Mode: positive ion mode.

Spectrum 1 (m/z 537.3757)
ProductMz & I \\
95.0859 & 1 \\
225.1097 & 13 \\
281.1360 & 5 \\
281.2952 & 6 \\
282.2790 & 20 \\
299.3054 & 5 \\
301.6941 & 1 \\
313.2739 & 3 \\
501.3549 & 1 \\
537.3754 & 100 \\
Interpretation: Peaks explained: 313.2739 C19H37O3+, 281.1360 C13H22NaO5+, 225.1097 C10H18NaO4+. Ion formula probably C29H54NaO7+. Eluted at 744 s.

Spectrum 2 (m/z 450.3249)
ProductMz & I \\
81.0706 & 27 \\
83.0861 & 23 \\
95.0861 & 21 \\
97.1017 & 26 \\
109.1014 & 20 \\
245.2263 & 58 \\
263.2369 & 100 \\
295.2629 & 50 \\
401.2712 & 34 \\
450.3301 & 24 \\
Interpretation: Fragments: 295.2629 C19H35O2+, 245.2263 C18H29+, 97.1017 C7H13+, 81.0706 C6H9+. Ion formula probably C23H48NO5S+. Eluted at 694 s.

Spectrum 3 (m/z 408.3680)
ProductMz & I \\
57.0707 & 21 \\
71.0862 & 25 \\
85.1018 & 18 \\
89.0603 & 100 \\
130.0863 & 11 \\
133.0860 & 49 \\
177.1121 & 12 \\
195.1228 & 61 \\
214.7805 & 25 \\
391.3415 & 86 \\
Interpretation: Mass differences fit NH3 to 391.3415. Fragment formulas: 391.3415 C22H47O5+, 195.1228 C8H19O5+. Tentatively 2-[2-[2-(2-tetradecoxyethoxy)ethoxy]ethoxy]ethanol, CCCCCCCCCCCCCCOCCOCCOCCOCCO or a related isomer (C22H46O5, [M+NH4]+). Likely class: Organooxygen compounds. Eluted at 693 s.
Chance of each structure for C22H46O5 [M+NH4]+: 0.68 2-[2-[2-(2-tetradecoxyethoxy)ethoxy]ethoxy]ethanol, CCCCCCCCCCCCCCOCCOCCOCCOCCO; 0.32 other

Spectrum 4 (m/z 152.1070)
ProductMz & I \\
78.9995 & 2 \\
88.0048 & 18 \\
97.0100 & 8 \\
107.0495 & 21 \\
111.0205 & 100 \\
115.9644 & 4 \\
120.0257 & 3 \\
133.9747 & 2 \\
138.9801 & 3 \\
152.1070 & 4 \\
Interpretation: Mass differences fit C2H7N to 107.0495. Ion formula probably C9H14NO+. Some main peaks are unassigned, so the spectrum may be mixed. Eluted at 748 s.

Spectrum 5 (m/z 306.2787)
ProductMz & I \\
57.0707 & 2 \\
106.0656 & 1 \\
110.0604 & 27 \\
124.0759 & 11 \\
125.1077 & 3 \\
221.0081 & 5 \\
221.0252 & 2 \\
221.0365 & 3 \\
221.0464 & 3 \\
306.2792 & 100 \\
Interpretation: Ion formula probably C20H36NO+. This ion alone may not settle the call. Eluted at 712 s.

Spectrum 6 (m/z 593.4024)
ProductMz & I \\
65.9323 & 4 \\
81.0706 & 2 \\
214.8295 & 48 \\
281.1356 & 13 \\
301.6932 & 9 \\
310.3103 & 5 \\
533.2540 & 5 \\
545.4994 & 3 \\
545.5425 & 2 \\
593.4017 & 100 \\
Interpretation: The ion is C32H58NaO8+. This ion alone may not settle the call. Eluted at 722 s.

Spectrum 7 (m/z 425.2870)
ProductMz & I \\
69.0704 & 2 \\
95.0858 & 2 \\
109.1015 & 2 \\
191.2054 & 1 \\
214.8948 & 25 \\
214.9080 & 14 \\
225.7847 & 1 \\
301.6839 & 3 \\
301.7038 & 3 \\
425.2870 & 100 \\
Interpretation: Ion formula probably C22H42NaO6+. This ion alone may not settle the call. Eluted at 718 s.

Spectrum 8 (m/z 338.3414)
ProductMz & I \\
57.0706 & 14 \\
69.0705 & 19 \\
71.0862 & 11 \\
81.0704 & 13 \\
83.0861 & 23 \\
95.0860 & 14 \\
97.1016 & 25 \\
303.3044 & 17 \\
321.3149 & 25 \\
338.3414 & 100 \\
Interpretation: Mass differences fit NH3 to 321.3149, H2O + NH3 to 303.3044. Peaks explained: 321.3149 C22H41O+, 97.1016 C7H13+. C22H44NO+; most likely C22H43NO as [M+H]+. No structure assigned. Likely class: Fatty Acyls. Eluted at 717 s.

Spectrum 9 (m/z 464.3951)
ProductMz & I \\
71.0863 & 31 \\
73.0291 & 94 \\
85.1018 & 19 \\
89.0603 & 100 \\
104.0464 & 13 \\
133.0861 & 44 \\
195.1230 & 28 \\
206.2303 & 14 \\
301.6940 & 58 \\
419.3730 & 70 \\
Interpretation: Fragment formulas: 419.3730 C24H51O5+, 73.0291 C3H5O2+. Ion formula probably C25H54NO6+. Eluted at 747 s.

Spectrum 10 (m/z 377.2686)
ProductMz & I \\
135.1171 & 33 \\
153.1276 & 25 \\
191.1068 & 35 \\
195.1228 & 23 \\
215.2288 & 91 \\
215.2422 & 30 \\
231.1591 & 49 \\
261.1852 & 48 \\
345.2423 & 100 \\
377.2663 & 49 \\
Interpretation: Mass differences fit CH4O to 345.2423. Fragment formulas: 345.2423 C22H33O3+, 231.1591 C12H23O4+. C23H37O4+; most likely C23H36O4 as [M+H]+. No structure assigned. Eluted at 700 s.

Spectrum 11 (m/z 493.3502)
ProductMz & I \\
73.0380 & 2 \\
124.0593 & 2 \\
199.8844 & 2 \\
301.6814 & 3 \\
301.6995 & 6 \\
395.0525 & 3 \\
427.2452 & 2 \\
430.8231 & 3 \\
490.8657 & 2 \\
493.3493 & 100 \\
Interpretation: Ion formula probably C27H50NaO6+. This ion alone may not settle the call. Eluted at 741 s.

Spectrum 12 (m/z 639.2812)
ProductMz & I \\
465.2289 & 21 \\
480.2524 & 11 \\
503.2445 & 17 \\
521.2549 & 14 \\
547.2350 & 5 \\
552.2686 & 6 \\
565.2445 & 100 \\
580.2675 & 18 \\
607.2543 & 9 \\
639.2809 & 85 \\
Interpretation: Peaks explained: 565.2445 C33H33N4O5+, 547.2350 C33H31N4O4+. Ion formula probably C36H39N4O7+. Eluted at 723 s.

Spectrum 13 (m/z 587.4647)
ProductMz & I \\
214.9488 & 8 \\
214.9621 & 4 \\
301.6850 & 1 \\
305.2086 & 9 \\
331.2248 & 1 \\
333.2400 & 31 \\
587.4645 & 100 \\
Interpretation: Ion formula probably C35H64NaO5+. Eluted at 746 s.

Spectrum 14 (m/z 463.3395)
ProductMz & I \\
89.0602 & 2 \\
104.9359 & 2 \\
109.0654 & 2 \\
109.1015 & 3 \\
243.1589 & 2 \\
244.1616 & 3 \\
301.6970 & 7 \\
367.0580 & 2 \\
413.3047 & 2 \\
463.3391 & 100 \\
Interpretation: The ion is C26H48NaO5+. This ion alone may not settle the call. Eluted at 701 s.

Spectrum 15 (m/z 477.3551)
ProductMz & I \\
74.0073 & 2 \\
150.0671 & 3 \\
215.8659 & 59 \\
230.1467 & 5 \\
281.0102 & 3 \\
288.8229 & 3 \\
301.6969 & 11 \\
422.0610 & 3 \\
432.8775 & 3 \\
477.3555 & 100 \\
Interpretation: Ion formula probably C27H50NaO5+. This ion alone may not settle the call. Eluted at 724 s.

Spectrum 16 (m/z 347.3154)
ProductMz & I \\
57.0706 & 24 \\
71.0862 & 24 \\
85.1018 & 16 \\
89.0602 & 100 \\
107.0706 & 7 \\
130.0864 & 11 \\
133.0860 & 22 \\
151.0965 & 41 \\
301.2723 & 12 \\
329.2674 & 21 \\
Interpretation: Fragments: 151.0965 C6H15O4+, 57.0706 C4H9+. Tentatively 2-[2-(2-tetradecoxyethoxy)ethoxy]ethanol, CCCCCCCCCCCCCCOCCOCCOCCO or a related isomer (C20H42O4, [M+H]+). Likely class: Organooxygen compounds. Eluted at 696 s.
Chance of each structure for C20H42O4 [M+H]+: 0.51 2-[2-(2-tetradecoxyethoxy)ethoxy]ethanol, CCCCCCCCCCCCCCOCCOCCOCCO; 0.49 other

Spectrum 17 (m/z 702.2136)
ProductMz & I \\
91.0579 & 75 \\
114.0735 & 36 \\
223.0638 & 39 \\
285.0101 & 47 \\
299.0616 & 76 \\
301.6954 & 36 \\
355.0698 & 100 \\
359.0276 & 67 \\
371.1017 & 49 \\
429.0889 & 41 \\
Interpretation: Likely siloxane background ion. Eluted at 749 s.

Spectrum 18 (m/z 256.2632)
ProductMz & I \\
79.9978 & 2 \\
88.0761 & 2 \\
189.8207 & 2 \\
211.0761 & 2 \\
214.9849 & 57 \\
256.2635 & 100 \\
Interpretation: Ion formula probably C16H34NO+. This scan alone may not settle the call. Eluted at 707 s.

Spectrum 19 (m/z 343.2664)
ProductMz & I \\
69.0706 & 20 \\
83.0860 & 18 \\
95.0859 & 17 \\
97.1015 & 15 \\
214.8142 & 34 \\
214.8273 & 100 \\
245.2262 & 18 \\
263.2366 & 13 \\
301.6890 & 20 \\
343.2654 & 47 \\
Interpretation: Small ions: 97.1015 C7H13+, 95.0859 C7H11+, 83.0860 C6H11+. Eluted at 729 s.

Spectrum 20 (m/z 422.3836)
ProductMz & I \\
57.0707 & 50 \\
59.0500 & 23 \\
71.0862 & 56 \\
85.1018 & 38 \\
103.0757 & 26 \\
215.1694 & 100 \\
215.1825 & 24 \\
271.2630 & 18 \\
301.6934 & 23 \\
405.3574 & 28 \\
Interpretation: Mass differences fit NH3 to 405.3574. Peaks explained: 405.3574 C23H49O5+, 85.1018 C6H13+, 71.0862 C5H11+, 57.0707 C4H9+. C23H52NO5+; most likely C23H48O5 as [M+NH4]+. No structure assigned. Likely class: Organooxygen compounds. Eluted at 704 s.

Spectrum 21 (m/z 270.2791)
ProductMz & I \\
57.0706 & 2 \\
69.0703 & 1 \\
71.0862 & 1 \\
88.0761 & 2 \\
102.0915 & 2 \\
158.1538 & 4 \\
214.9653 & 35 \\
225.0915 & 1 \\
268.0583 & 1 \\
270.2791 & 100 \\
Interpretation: Peaks explained: 158.1538 C9H20NO+, 102.0915 C5H12NO+, 88.0761 C4H10NO+, 57.0706 C4H9+. Ion formula probably C17H36NO+. Eluted at 699 s.

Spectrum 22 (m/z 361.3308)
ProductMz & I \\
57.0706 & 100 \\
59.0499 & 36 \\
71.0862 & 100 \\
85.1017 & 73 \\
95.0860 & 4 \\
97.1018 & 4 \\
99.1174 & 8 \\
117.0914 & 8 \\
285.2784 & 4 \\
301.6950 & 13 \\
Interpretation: Tentatively 1-[1-(1-dodecoxypropan-2-yloxy)propan-2-yloxy]propan-2-ol, CCCCCCCCCCCCOCC(C)OCC(C)OCC(C)O or a related isomer (C21H44O4, [M+H]+). Likely class: Organooxygen compounds. Eluted at 713 s.
Chance of each structure for C21H44O4 [M+H]+: 0.53 1-[1-(1-dodecoxypropan-2-yloxy)propan-2-yloxy]propan-2-ol, CCCCCCCCCCCCOCC(C)OCC(C)OCC(C)O; 0.08 2-[2-(2-dodecoxypropoxy)propoxy]propan-1-ol, CCCCCCCCCCCCOC(C)COC(C)COC(C)CO; 0.39 other

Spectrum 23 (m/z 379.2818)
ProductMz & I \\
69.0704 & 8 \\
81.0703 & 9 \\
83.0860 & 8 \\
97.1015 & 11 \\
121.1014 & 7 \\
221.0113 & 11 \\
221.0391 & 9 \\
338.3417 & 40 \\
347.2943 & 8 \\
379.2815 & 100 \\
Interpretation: The ion is C21H40NaO4+. Likely class: Fatty Acyls. This ion alone may not settle the call. Eluted at 710 s.

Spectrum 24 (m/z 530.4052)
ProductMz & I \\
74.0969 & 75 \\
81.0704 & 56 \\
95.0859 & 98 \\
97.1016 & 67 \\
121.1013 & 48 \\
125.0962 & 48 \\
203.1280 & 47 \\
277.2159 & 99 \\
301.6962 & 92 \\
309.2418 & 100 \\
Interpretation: Fragment formulas: 277.2159 C18H29O2+, 95.0859 C7H11+, 74.0969 C4H12N+. Ion formula probably C29H56NO7+. Eluted at 692 s.

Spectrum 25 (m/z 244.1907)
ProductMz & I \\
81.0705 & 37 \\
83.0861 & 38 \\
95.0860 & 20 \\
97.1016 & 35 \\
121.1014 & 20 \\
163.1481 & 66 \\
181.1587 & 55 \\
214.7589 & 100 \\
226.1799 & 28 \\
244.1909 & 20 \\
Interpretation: Mass differences fit H2O to 226.1799. C13H26NO3+; most likely C13H25NO3 as [M+H]+. No structure assigned. Likely class: Fatty Acyls. Eluted at 702 s.
Chance of each structure for C13H25NO3 [M+H]+: 0.13 13-amino-13-oxotridecanoic acid, NC(=O)CCCCCCCCCCCC(=O)O (in silico); 0.87 other

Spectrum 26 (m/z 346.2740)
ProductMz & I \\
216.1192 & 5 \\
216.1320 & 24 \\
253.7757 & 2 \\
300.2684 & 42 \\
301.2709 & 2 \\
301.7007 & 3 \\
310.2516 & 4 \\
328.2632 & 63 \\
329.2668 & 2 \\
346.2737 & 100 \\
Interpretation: Mass differences fit H2O to 328.2632, CH2O2 to 300.2684. Eluted at 729 s.

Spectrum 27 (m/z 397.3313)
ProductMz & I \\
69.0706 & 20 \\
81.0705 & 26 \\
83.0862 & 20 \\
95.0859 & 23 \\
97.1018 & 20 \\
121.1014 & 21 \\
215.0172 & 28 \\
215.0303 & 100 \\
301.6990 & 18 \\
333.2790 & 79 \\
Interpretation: C24H45O4+; most likely C24H44O4 as [M+H]+. No structure assigned. Likely class: Fatty Acyls. Eluted at 705 s.
Chance of each structure for C24H44O4 [M+H]+: 0.30 dimethyl (E)-docos-11-enedioate, COC(=O)CCCCCCCCCC=CCCCCCCCCCC(=O)OC; 0.70 other

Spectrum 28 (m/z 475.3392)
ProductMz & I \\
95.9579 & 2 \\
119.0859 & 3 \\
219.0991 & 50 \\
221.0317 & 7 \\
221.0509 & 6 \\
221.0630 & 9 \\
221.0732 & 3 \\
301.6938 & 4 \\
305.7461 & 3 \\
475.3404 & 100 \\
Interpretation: Ion formula probably C27H48NaO5+. This scan alone may not settle the call. Eluted at 744 s.

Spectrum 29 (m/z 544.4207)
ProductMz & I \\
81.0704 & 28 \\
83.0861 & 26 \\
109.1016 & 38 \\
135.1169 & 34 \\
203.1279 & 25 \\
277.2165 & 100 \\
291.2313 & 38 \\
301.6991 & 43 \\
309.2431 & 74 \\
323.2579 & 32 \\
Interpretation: Peaks explained: 323.2579 C20H35O3+, 309.2431 C19H33O3+, 277.2165 C18H29O2+, 135.1169 C10H15+, 109.1016 C8H13+, 81.0704 C6H9+. Ion formula probably C30H58NO7+. Eluted at 704 s.

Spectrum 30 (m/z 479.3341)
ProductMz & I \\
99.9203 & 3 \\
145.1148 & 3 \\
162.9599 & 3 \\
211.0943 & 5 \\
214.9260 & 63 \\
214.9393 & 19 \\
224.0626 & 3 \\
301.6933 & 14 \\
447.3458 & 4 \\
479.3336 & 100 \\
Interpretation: Ion formula probably C26H48NaO6+. This ion alone may not settle the call. Eluted at 717 s.

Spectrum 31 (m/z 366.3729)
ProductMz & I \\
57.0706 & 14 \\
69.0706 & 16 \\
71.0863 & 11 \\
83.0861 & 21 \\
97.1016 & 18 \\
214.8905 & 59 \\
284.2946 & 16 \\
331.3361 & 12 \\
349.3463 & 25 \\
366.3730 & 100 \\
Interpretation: Mass differences fit NH3 to 349.3463, H2O + NH3 to 331.3361. Assigned ions: 349.3463 C24H45O+, 97.1016 C7H13+, 83.0861 C6H11+. The ion is C24H48NO+. Eluted at 731 s.

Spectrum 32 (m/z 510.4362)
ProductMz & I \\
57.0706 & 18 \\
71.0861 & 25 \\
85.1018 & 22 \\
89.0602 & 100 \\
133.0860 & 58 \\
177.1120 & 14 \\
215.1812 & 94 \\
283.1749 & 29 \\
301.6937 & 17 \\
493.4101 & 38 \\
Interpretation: Mass differences fit NH3 to 493.4101. Assigned ions: 493.4101 C27H57O7+, 283.1749 C12H27O7+, 85.1018 C6H13+, 71.0861 C5H11+, 57.0706 C4H9+. Tentatively CCCCCCCCCCCCCCCOCCOCCOCCOCCOCCOCCO or a related isomer (C27H56O7, [M+NH4]+). Likely class: Organooxygen compounds. Eluted at 713 s.
Chance of each structure for C27H56O7 [M+NH4]+: 0.53 CCCCCCCCCCCCCCCOCCOCCOCCOCCOCCOCCO; 0.47 other

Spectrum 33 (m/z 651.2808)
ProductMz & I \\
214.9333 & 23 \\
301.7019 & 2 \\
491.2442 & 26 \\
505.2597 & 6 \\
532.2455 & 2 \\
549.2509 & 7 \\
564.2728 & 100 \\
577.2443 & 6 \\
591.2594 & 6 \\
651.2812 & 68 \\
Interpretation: Tentative formulas, best first: C36H43O11+ (76% of fragment height). Eluted at 714 s.

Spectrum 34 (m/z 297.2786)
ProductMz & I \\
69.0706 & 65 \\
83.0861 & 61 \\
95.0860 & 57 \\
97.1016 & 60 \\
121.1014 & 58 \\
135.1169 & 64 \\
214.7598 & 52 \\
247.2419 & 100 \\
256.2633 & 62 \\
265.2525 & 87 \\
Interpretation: Mass differences fit CH4O to 265.2525. Fragment formulas: 265.2525 C18H33O+, 247.2419 C18H31+, 135.1169 C10H15+, 69.0706 C5H9+. A weak lead: FA 18:1 methyl ester, C19H36O2, [M+H]+. Eluted at 708 s.

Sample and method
Species named by the depositors: Synechococcus and Environmental
Mass spectrometer: Q-Exactive HF
Preparation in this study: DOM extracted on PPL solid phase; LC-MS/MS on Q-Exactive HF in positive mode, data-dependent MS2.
Method: Q-Exactive HF, positive mode, MS2
Title: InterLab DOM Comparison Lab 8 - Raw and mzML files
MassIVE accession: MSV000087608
